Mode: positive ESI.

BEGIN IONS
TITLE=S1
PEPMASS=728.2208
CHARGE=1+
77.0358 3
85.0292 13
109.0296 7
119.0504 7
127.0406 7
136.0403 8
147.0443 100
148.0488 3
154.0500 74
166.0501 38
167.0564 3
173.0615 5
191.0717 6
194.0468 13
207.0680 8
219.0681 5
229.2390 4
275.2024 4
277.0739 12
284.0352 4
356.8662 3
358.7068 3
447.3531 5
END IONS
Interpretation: By mass alone: 154.0500 C7H8NO3+, 85.0292 C4H5O2+. RT = 198 s

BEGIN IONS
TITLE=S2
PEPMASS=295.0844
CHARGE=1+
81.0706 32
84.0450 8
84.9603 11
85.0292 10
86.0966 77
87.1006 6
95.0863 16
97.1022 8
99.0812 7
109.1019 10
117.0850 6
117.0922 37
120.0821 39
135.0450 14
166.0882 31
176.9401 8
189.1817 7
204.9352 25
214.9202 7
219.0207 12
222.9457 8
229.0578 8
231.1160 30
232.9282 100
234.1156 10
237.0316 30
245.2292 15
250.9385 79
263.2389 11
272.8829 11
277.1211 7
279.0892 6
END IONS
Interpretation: By mass alone: 109.1019 C8H13+, 99.0812 C6H11O+, 95.0863 C7H11+, 86.0966 C5H12N+, 85.0292 C4H5O2+, 84.0450 C4H6NO+, 81.0706 C6H9+. Possible markers: 86.0966 (leucine or isoleucine immonium). RT = 73 s

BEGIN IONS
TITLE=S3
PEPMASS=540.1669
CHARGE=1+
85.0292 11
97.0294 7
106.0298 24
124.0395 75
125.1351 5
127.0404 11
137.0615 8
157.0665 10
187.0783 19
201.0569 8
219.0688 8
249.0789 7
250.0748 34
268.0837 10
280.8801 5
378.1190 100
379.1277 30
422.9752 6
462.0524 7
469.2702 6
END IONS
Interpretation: By mass alone: 124.0395 C6H6NO2+, 85.0292 C4H5O2+. RT = 82 s

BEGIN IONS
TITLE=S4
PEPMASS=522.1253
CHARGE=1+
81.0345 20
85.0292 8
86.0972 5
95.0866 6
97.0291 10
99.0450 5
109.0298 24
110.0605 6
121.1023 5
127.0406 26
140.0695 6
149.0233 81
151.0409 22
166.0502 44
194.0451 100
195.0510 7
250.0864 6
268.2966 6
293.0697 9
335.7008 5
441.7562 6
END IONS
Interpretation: Ion C23H24NO13+, likely [M+H]+ of C23H23NO13; structure open. Estimated probability 0.80. RT = 179 s.
Peaks: 81.0345 C5H5O+; 85.0292 C4H5O2+; 86.0972 C5H12N+; 97.0291 C5H5O2+; 99.0450 C5H7O2+; 110.0605 C6H8NO+; 121.1023 C9H13+; 149.0233 C8H5O3+; 166.0502 C8H8NO3+; 194.0451 C9H8NO4+; 250.0864 C16H12NO2+

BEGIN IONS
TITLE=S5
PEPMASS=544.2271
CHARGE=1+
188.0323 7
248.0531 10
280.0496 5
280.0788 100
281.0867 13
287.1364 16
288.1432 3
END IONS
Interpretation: Tentative formulas, best first: C25H35N3NaO9+ (88% of fragment height). RT = 99 s

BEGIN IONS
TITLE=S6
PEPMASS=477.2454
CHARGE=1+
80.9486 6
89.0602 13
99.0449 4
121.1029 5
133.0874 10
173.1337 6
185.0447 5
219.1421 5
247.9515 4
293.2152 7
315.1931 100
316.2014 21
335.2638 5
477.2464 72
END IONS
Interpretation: Ion C24H38NaO8+, likely [M+Na]+ of C24H38O8; structure open. Estimated probability 0.76. RT = 252 s.
Peaks: 89.0602 C4H9O2+; 185.0447 C8H9O5+; 315.1931 C18H28NaO3+; 316.2014 C18H29NaO3+•; 477.2464 C24H38NaO8+ (precursor)

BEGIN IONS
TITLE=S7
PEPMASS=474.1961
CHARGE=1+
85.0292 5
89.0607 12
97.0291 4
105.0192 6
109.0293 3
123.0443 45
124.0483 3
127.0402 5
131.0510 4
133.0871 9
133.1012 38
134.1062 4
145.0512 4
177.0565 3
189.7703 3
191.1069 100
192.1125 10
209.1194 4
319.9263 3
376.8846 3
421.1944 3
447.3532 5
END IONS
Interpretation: By mass alone: 133.1012 C10H13+, 123.0443 C7H7O2+, 105.0192 C3H5O4+. RT = 197 s

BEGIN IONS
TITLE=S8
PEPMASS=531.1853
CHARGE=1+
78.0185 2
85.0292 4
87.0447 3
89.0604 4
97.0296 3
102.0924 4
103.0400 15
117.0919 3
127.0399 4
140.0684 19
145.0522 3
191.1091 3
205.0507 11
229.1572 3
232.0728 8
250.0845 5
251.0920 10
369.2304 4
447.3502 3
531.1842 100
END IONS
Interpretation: By mass alone: 127.0399 C6H7O3+, 117.0919 C6H13O2+, 89.0604 C4H9O2+, 87.0447 C4H7O2+, 85.0292 C4H5O2+. Possible markers: 89.0604 (polyethylene glycol unit). RT = 169 s

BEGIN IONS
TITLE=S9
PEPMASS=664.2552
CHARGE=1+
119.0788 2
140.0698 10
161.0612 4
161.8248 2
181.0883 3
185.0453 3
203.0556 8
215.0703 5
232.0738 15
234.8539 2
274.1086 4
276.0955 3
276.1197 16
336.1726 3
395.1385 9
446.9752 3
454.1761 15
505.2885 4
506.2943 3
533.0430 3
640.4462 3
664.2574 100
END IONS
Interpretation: Tentative composition C30H43NNaO14+. Another ion of the same compound would help confirm this. Estimated probability 0.79. RT = 138 s.
Peaks: 140.0698 C7H10NO2+; 181.0883 C13H11N+•; 185.0453 C8H9O5+; 203.0556 C8H11O6+; 215.0703 C13H11O3+; 232.0738 C14H11NNaO+; 274.1086 C15H16NO4+; 276.1197 C13H19NNaO4+; 395.1385 C12H27O14+; 664.2574 C30H43NNaO14+ (precursor)

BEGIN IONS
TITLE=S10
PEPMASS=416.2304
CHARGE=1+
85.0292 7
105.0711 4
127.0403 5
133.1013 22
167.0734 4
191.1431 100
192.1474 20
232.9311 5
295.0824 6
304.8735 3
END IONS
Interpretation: By mass alone: 133.1013 C10H13+, 85.0292 C4H5O2+. RT = 187 s

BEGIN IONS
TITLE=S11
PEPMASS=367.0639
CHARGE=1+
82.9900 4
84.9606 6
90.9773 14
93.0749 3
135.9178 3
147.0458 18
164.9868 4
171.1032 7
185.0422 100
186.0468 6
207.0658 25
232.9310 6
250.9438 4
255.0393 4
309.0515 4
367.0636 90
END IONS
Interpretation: Ion C14H16NaO10+, likely [M+Na]+ of C14H16O10; structure open. This scan alone may not settle the call. Estimated probability 0.90. RT = 85 s.
Peaks: 185.0422 C6H10NaO5+; 207.0658 C11H11O4+; 367.0636 C14H16NaO10+ (precursor)

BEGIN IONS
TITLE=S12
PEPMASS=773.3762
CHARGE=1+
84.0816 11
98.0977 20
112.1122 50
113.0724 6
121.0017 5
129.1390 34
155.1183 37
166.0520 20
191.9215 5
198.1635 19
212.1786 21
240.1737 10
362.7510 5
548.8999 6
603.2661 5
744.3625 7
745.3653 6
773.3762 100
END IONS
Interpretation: By mass alone: 155.1183 C8H15N2O+, 129.1390 C7H17N2+, 112.1122 C7H14N+, 84.0816 C5H10N+. Possible markers: 84.0816 (lysine or pipecolate immonium). RT = 147 s

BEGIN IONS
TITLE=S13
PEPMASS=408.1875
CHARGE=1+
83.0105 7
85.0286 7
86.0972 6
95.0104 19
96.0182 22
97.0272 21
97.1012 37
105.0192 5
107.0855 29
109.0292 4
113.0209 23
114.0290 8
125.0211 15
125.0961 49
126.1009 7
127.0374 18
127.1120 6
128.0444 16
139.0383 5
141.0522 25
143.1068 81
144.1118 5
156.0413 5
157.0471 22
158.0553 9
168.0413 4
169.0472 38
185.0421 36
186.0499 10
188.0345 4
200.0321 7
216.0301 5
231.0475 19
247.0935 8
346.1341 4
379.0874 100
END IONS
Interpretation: By mass alone: 143.1068 C8H15O2+, 127.1120 C8H15O+, 107.0855 C8H11+, 105.0192 C3H5O4+, 97.1012 C7H13+, 86.0972 C5H12N+, 85.0286 C4H5O2+. RT = 139 s

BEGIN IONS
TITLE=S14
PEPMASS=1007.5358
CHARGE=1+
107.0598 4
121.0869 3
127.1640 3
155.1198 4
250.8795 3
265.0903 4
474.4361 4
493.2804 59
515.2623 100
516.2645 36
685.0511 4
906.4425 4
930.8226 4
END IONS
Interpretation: Ion C56H72N8NaO8+, likely [2M+Na]+ of C28H36N4O4; structure open. Another ion of the same compound would help confirm this. Estimated probability 0.76. RT = 131 s

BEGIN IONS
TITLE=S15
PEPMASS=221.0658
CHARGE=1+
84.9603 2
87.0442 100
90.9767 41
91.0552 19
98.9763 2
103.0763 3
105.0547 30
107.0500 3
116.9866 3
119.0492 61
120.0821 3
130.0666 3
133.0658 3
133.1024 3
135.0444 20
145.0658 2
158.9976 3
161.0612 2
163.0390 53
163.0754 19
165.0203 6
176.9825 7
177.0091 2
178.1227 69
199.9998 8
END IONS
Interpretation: Ion formula C8H13O7+; adduct and structure open. Another ion of the same compound would help confirm this. RT = 88 s

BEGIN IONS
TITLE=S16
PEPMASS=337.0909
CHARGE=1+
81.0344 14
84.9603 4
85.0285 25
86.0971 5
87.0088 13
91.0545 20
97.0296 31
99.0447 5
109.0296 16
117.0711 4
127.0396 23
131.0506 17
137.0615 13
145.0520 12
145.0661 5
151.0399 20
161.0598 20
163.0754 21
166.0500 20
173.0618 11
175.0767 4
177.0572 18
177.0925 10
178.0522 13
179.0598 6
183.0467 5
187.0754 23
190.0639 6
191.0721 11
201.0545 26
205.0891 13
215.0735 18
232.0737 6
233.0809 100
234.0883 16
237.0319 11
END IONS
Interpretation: Probably not a sample metabolite as such: calcium adduct ion, CaC11H20N3O5Na+. Estimated probability 0.55. RT = 141 s

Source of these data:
Source: Zea mays with Bacillus subtilis
Instrument: Q-Exactive
Preparation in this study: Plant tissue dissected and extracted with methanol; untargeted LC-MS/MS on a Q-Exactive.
Treatment: Bacillus subtilis inoculation
Extract: methanol
Material: corn plant tissue
Dataset: Corn-Bacillus Interaction V
